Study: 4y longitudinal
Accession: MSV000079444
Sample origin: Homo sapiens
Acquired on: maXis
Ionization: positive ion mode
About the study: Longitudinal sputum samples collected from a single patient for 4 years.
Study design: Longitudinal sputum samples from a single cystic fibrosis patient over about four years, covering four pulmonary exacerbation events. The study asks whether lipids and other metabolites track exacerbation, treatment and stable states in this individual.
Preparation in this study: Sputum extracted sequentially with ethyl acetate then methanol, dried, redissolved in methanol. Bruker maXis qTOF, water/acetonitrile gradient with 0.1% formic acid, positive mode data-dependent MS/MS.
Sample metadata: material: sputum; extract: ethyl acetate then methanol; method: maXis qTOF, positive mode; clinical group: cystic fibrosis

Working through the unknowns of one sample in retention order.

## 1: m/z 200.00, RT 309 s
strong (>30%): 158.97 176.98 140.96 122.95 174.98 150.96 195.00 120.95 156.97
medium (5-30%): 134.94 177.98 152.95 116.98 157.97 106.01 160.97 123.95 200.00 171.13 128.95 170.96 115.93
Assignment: Reads as inorganic or metal-containing ion.

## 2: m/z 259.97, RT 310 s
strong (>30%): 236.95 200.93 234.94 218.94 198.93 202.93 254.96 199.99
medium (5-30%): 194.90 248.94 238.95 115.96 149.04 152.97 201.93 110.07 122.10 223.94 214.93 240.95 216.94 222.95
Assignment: Reads as inorganic or metal-containing ion.

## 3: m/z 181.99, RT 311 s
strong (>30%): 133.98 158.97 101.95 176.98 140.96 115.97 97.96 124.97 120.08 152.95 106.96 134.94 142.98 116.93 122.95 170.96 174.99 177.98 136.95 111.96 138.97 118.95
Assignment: Reads as inorganic or metal-containing ion.

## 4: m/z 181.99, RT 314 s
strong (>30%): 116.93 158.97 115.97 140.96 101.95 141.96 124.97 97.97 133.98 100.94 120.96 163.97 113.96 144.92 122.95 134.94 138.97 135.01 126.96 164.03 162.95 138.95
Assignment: Reads as inorganic or metal-containing ion.

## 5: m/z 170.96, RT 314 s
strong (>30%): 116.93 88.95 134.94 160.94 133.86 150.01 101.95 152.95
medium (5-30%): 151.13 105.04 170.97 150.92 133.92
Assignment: Reads as inorganic or metal-containing ion.

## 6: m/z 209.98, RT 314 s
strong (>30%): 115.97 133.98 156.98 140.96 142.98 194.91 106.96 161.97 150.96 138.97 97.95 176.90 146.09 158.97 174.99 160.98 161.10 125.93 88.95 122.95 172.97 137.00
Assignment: Reads as inorganic or metal-containing ion.

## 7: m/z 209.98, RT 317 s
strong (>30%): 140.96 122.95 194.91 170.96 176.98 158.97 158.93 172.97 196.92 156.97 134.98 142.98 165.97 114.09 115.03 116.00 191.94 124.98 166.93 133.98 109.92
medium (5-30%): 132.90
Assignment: Reads as inorganic or metal-containing ion.

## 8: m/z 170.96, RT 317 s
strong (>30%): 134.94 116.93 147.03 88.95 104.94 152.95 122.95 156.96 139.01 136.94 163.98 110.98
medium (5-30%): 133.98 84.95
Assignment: Reads as inorganic or metal-containing ion.

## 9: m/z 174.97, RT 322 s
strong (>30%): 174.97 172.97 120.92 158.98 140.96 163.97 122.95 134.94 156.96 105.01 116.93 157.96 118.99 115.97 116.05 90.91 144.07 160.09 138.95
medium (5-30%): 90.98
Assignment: Reads as inorganic or metal-containing ion.

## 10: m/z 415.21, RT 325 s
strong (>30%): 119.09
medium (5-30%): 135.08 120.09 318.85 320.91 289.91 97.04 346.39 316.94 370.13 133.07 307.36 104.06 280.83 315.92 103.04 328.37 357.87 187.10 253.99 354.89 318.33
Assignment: Best ion formula, uncertain: C24H31O6+.

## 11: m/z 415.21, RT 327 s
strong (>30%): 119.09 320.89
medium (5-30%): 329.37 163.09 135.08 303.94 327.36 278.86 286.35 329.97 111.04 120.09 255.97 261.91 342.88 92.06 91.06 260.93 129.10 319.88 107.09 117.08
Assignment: Best ion formula, uncertain: C24H31O6+. This scan alone may not settle the call.

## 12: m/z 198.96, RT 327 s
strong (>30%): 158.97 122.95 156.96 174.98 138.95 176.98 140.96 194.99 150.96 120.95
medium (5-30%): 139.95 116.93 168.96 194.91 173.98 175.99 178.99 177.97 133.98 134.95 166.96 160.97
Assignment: Reads as inorganic or metal-containing ion.

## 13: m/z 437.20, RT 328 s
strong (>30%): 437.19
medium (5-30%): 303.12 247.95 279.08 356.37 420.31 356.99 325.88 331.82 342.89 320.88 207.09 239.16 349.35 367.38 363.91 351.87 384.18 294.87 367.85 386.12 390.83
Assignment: Best ion formula, uncertain: C24H30NaO6+. Another ion of the same compound would help confirm this.

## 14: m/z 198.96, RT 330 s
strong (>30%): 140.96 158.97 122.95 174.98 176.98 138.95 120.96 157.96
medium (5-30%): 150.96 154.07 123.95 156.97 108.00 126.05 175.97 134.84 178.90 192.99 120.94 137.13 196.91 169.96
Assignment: Reads as inorganic or metal-containing ion.

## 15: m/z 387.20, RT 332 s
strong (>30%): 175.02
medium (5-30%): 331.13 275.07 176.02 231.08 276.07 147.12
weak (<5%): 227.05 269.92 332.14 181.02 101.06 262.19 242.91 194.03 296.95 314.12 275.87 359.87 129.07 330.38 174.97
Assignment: Best ion formula, uncertain: C19H32O6P+.
Candidates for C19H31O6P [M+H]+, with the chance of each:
- CC(C)(C)c1ccc(OP2(=O)OCC(CO)(CO)CO2)c(C(C)(C)C)c1 (in silico) 18%
- none of these 82%

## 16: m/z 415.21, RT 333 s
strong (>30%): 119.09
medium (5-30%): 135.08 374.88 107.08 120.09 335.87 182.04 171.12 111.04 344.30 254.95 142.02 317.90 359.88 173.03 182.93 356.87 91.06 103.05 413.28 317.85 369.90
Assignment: Best ion formula, uncertain: C24H31O6+.

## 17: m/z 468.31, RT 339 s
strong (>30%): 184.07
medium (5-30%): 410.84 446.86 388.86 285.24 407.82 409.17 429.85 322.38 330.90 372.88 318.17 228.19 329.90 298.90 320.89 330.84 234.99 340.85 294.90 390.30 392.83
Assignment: Best ion formula, uncertain: C22H47NO7P+. This scan alone may not settle the call.

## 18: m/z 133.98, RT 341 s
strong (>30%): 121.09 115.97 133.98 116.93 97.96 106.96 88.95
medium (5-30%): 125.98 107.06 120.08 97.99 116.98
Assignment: Reads as inorganic or metal-containing ion.

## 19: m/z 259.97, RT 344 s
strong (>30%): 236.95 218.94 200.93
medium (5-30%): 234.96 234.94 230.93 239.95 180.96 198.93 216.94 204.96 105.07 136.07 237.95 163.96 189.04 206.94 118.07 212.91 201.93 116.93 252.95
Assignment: Reads as inorganic or metal-containing ion.

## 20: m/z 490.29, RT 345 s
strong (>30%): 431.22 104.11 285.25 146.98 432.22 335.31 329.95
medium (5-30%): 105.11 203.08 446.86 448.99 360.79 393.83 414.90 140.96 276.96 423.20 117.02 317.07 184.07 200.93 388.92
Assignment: Best ion formula, uncertain: C22H46NNaO7P+.

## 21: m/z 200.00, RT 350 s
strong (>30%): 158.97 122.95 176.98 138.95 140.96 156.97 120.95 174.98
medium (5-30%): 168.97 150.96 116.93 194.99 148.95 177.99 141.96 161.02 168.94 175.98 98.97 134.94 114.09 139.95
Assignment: Reads as inorganic or metal-containing ion.

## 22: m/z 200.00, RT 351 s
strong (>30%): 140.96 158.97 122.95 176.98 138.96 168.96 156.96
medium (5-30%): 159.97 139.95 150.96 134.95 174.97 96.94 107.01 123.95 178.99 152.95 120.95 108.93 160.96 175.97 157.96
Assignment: Reads as inorganic or metal-containing ion.
